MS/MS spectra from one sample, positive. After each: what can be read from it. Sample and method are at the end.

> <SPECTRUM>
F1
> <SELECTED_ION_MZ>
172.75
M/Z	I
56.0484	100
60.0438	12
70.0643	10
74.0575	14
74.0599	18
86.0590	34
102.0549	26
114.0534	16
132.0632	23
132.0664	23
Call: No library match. No confident formula. Retention 3.6 min.

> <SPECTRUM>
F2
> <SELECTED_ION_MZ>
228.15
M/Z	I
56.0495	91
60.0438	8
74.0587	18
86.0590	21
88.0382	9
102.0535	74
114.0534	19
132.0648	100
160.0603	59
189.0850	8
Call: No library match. No confident formula. Fragments with one fitting formula: 56.0495 C3H6N+. Retention 3.6 min.

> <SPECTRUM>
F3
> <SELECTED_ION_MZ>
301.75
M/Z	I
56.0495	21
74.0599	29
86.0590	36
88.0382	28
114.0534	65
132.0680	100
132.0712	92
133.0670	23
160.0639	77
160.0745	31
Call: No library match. No confident formula. Fragments with one fitting formula: 74.0599 C3H8NO+, 56.0495 C3H6N+. Retention 3.6 min.

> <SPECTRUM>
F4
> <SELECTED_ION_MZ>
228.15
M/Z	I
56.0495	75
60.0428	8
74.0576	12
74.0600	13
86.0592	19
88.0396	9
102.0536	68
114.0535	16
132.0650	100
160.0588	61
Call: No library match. No confident formula. Fragments with one fitting formula: 56.0495 C3H6N+. Retention 3.6 min.

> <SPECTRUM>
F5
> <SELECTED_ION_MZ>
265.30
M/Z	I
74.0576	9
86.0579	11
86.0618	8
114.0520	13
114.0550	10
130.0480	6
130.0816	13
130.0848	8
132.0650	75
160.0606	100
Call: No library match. No confident formula. Retention 3.6 min.

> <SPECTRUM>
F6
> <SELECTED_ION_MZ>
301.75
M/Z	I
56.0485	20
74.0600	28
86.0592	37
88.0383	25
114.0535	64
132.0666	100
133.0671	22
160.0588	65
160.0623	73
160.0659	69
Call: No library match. No confident formula. Fragments with one fitting formula: 74.0600 C3H8NO+. Retention 3.6 min.

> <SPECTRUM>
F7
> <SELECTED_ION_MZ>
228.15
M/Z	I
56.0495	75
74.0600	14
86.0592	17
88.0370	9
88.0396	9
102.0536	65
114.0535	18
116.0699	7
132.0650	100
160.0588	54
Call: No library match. No confident formula. Fragments with one fitting formula: 56.0495 C3H6N+. Retention 3.6 min.

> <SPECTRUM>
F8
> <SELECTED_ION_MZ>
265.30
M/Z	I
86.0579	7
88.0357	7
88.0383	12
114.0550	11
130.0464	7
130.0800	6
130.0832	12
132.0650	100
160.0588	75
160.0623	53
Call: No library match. No confident formula. Retention 3.6 min.

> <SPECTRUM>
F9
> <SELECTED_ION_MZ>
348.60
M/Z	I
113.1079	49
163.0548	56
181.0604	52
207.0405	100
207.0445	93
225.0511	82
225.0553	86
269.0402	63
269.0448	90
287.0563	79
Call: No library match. No confident formula. Retention 3.6 min.

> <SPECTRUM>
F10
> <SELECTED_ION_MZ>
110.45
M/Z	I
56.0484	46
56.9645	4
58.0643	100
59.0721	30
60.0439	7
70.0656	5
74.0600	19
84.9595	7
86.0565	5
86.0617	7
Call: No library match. No confident formula. Retention 3.6 min.

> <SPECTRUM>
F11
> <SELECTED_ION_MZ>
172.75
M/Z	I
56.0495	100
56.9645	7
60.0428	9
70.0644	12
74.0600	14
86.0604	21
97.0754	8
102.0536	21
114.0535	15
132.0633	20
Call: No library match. No confident formula. Retention 3.6 min.

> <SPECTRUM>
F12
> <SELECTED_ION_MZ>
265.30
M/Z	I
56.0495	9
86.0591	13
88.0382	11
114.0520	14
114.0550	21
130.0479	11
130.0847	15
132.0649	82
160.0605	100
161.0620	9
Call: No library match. No confident formula. Fragments with one fitting formula: 56.0495 C3H6N+. Retention 3.6 min.

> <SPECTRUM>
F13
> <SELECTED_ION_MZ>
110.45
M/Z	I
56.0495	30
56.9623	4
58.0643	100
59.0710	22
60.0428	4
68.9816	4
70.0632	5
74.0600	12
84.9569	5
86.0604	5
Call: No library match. No confident formula. Retention 3.6 min.

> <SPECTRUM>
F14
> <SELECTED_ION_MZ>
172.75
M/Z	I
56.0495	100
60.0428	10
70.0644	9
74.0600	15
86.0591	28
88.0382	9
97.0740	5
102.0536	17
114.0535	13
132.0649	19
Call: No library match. No confident formula. Retention 3.6 min.

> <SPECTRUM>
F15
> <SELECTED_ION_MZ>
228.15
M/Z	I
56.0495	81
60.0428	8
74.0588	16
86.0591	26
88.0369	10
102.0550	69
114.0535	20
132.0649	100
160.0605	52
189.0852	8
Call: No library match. No confident formula. Fragments with one fitting formula: 56.0495 C3H6N+. Retention 3.6 min.

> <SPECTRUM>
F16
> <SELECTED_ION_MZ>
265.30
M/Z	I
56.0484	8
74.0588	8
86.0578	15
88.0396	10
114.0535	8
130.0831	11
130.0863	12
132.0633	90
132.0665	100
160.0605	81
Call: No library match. No confident formula. Retention 3.6 min.

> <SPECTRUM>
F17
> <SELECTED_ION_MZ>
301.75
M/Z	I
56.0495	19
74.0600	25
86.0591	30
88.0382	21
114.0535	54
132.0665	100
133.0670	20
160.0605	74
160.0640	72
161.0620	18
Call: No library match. No confident formula. Fragments with one fitting formula: 74.0600 C3H8NO+, 56.0495 C3H6N+. Retention 3.6 min.

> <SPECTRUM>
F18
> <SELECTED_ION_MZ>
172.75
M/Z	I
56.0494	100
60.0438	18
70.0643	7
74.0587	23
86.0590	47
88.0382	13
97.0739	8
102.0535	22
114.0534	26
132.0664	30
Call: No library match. No confident formula. Retention 3.6 min.

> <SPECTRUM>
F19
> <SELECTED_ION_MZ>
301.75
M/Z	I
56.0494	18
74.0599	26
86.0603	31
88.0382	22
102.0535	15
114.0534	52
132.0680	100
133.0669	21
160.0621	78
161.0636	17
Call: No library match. No confident formula. Fragments with one fitting formula: 86.0603 C4H8NO+, 74.0599 C3H8NO+, 56.0494 C3H6N+. Retention 3.6 min.

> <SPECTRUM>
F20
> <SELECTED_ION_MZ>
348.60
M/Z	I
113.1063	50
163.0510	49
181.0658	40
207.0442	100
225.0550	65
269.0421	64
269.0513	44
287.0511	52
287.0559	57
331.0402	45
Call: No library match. No confident formula. Retention 3.7 min.

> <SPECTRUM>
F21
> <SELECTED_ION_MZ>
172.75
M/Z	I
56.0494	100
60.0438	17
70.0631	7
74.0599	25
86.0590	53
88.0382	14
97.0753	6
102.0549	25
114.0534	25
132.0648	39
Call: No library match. No confident formula. Retention 3.7 min.

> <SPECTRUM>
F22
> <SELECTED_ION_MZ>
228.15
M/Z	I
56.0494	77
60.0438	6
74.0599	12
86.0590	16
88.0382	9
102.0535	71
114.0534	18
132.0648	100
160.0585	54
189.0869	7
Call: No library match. No confident formula. Fragments with one fitting formula: 56.0494 C3H6N+. Retention 3.7 min.

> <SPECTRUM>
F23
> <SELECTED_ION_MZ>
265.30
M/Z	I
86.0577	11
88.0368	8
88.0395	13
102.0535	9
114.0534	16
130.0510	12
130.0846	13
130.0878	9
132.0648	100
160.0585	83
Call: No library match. No confident formula. Retention 3.7 min.

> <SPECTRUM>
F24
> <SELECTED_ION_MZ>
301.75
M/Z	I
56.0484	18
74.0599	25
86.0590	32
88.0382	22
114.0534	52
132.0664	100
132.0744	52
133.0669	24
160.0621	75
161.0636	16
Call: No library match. No confident formula. Fragments with one fitting formula: 74.0599 C3H8NO+. Retention 3.7 min.

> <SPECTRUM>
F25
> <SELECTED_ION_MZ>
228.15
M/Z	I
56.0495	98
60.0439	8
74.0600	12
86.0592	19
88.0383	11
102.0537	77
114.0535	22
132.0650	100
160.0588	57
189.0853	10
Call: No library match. No confident formula. Fragments with one fitting formula: 56.0495 C3H6N+. Retention 3.7 min.

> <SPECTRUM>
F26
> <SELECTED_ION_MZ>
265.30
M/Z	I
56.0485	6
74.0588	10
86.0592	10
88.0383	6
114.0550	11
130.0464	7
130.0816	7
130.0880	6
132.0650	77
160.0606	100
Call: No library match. No confident formula. Retention 3.7 min.

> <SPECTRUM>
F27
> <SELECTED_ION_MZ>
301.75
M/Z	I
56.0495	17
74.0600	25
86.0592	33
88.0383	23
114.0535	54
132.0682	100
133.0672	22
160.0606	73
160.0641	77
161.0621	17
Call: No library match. No confident formula. Fragments with one fitting formula: 74.0600 C3H8NO+, 56.0495 C3H6N+. Retention 3.7 min.

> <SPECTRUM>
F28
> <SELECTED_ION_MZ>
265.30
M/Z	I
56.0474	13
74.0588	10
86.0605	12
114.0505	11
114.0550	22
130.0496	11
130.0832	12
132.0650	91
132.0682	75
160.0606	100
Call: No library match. No confident formula. Retention 3.7 min.

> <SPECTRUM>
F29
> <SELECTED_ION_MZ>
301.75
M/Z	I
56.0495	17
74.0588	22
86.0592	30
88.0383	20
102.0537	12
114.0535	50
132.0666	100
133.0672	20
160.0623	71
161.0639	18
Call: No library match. No confident formula. Fragments with one fitting formula: 56.0495 C3H6N+. Retention 3.7 min.

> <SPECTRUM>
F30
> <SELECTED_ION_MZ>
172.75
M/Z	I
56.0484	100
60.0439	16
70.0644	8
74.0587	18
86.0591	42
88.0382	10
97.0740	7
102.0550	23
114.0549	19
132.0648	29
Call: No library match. No confident formula. Retention 3.7 min.

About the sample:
Source given for the study: Water
Run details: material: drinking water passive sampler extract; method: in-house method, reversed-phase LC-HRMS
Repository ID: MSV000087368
